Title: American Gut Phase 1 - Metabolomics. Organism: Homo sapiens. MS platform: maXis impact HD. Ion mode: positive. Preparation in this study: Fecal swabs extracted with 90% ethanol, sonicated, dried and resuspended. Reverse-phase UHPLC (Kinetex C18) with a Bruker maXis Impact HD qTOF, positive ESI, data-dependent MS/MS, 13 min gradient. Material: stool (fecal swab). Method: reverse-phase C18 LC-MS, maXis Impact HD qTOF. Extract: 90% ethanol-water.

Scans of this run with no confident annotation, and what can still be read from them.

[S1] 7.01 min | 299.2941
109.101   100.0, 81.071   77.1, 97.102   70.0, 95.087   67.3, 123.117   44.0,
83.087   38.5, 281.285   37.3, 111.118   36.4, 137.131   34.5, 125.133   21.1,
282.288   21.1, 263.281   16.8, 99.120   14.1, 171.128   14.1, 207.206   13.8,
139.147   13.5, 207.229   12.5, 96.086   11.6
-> Best ion formula, uncertain: C19H39O2+. This ion alone may not settle the call.

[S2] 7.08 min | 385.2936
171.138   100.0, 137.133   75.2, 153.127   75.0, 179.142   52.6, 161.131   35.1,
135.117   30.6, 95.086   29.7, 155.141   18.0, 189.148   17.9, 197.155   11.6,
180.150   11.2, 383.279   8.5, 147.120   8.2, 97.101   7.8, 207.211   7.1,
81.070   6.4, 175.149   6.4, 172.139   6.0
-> Best ion formula, uncertain: C22H41O5+.
Peak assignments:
207.211 C15H27+
189.148 C10H21O3+
175.149 C13H19+
171.138 C10H19O2+
153.127 C10H17O+
137.133 C10H17+
135.117 C10H15+
97.101 C7H13+
95.086 C7H11+
81.070 C6H9+

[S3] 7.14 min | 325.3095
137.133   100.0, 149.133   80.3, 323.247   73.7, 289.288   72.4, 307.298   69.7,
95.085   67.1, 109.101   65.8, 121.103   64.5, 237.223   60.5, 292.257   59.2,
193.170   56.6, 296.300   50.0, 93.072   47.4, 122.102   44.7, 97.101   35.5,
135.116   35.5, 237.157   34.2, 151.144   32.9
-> Composition C21H41O2+; not identified further. Some main peaks are unassigned, so the spectrum may be mixed.

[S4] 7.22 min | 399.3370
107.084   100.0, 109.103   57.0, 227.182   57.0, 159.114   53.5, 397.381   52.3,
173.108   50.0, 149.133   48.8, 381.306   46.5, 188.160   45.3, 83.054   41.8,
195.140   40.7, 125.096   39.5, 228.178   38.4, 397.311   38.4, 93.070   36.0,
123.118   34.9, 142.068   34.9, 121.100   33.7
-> Small ions: 173.108 C11H13N2+, 149.133 C11H17+, 125.096 C8H13O+, 93.070 C7H9+. Formula: undetermined. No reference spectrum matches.

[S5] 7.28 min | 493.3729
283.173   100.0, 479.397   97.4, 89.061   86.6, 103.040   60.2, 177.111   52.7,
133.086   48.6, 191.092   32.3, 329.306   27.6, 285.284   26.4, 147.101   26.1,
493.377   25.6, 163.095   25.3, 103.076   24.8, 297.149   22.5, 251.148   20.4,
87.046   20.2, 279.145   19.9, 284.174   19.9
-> Small ions: 133.086 C6H13O3+, 103.076 C5H11O2+, 103.040 C4H7O3+. Commonly read as 133.086 (polyethylene glycol unit), though other structures fit. Formula: undetermined. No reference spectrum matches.

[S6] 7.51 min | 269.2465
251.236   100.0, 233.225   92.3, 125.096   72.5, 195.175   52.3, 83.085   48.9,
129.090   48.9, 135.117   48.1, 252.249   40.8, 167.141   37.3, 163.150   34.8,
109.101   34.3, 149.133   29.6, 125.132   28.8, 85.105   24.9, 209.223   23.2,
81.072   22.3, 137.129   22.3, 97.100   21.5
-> Composition C17H33O2+; not identified further.

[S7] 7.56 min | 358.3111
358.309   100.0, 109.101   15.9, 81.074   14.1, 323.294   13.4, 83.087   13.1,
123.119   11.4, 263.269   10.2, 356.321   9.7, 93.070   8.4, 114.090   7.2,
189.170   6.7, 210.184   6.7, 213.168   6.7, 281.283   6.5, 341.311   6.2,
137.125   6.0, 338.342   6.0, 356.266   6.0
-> Small ions: 109.101 C8H13+, 93.070 C7H9+. Formula: undetermined. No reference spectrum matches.

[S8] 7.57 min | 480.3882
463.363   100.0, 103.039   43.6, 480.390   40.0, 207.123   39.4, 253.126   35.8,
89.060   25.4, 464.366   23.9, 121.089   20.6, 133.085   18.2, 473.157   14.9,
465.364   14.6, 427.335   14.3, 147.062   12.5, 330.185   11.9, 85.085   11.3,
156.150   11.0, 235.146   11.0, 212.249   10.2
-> Mass differences fit NH3 to 463.363. Candidate ion formulas, none certain: C25H54NO7+, score 0.60. Top candidate: [M+NH4]+ of C25H50O7. If C25H54NO7+: fragment formulas: 463.363 C25H51O7+, 207.123 C9H19O5+, 103.039 C4H7O3+. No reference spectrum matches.

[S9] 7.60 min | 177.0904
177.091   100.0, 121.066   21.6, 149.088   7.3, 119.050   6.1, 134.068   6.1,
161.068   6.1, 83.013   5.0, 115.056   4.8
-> C11H13O2+; most likely C11H12O2 as [M+H]+. No structure assigned.

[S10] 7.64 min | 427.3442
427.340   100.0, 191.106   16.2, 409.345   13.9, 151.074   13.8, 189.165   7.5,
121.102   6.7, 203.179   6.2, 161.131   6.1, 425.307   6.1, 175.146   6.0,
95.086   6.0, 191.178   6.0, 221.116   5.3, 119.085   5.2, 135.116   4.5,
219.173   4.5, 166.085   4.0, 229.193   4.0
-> Small ions: 119.085 C9H11+, 95.086 C7H11+. Formula: undetermined. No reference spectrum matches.

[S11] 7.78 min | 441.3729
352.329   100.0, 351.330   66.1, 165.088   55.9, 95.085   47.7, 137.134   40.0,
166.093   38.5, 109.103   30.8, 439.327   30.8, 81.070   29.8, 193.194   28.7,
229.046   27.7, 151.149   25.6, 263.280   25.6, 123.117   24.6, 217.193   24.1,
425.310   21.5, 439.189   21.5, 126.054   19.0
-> Composition C30H49O2+; not identified further. A better scan would help confirm this.

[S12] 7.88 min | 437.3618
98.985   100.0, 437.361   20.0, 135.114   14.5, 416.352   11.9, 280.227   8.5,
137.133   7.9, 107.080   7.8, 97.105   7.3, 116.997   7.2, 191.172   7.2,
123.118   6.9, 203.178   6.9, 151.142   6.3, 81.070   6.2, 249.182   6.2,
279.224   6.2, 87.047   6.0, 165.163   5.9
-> Best ion formula, uncertain: C27H49O4+. Some main peaks are unassigned, so the spectrum may be mixed.

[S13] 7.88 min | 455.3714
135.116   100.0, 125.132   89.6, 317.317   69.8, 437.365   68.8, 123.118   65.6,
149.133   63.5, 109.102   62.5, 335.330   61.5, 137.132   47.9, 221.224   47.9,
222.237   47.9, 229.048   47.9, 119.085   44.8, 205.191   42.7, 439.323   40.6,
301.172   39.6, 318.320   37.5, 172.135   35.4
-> Best ion formula, uncertain: C27H51O5+. This ion alone may not settle the call.

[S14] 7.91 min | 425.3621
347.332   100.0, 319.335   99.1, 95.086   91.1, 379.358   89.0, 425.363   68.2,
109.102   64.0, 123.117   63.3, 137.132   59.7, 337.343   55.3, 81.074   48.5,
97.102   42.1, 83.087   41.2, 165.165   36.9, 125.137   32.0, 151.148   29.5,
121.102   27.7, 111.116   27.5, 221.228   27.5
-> C26H49O4+; most likely C26H48O4 as [M+H]+. No structure assigned.
Peak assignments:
425.363 C26H49O4+ (precursor)
379.358 C25H47O2+
347.332 C24H43O+
319.335 C23H43+
165.165 C12H21+
151.148 C11H19+
137.132 C10H17+
123.117 C9H15+
121.102 C9H13+
111.116 C8H15+
109.102 C8H13+
97.102 C7H13+
95.086 C7H11+
83.087 C6H11+

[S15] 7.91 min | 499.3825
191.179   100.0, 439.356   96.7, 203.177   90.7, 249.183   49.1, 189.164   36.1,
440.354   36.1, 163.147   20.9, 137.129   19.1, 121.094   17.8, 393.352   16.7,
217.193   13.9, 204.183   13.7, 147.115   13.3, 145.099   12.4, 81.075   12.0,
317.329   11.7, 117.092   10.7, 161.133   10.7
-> Small ions: 161.133 C12H17+, 117.092 C6H13O2+. Formula: undetermined. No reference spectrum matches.

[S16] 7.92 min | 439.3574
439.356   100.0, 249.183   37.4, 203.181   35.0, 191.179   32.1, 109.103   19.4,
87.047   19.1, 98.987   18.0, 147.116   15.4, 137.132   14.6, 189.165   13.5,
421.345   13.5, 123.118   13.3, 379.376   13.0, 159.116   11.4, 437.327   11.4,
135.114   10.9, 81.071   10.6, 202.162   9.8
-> Best ion formula, uncertain: C30H47O2+.

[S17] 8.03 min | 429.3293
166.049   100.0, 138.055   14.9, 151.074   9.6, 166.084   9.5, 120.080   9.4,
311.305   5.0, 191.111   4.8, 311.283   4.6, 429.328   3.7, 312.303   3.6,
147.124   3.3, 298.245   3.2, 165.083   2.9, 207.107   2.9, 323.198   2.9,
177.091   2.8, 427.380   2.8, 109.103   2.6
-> Small ions: 138.055 C7H8NO2+, 120.080 C8H10N+. Formula: undetermined. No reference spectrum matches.

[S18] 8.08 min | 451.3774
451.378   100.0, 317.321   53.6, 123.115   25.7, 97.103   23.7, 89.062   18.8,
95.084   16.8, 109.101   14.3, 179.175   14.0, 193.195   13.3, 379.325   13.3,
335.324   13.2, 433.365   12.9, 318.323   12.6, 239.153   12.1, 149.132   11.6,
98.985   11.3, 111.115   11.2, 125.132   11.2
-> Composition C28H51O4+; not identified further.

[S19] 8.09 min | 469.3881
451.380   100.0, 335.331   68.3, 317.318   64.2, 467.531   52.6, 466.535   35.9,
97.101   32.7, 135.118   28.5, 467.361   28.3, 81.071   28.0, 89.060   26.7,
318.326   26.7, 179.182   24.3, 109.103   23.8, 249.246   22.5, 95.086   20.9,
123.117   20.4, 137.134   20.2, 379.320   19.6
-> Best ion formula, uncertain: C28H53O5+.

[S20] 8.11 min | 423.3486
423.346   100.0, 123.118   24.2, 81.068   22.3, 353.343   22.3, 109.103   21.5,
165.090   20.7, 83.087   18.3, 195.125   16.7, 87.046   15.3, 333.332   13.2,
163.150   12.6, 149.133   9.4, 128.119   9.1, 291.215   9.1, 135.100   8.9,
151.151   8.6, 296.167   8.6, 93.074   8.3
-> Small ions: 149.133 C11H17+, 128.119 C6H14N3+. Formula: undetermined. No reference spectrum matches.

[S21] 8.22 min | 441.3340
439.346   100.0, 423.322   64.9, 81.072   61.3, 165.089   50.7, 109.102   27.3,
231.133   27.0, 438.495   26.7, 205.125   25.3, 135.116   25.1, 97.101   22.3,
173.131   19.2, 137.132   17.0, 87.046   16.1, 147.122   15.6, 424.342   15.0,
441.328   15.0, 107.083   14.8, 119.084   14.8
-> Best ion formula, uncertain: C29H45O3+. A better scan would help confirm this. Some main peaks are unassigned, so the spectrum may be mixed.

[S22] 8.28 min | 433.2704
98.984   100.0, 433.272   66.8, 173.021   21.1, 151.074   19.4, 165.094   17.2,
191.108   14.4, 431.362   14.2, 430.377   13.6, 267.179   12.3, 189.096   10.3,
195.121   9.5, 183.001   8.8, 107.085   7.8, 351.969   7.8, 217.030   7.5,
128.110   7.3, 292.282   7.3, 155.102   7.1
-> Best ion formula, uncertain: C22H42O6P+.
Peak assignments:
433.272 C22H42O6P+ (precursor)
173.021 C3H10O6P+
107.085 C8H11+
98.984 H4O4P+

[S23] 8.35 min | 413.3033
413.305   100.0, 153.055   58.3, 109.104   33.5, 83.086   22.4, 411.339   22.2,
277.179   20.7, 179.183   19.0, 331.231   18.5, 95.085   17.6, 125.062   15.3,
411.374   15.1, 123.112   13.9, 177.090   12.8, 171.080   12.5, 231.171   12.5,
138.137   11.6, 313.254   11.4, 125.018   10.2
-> Best ion formula, uncertain: C27H41O3+.

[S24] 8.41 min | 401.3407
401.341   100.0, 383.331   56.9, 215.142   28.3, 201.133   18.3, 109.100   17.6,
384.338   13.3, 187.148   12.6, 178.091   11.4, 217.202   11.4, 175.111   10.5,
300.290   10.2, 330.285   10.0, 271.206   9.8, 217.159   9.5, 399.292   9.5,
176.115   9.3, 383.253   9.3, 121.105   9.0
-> C27H45O2+; most likely C27H44O2 as [M+H]+. No structure assigned.

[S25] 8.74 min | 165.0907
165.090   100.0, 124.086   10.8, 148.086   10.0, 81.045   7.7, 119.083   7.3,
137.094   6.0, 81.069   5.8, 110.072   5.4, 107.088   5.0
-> Best ion formula, uncertain: C10H13O2+.
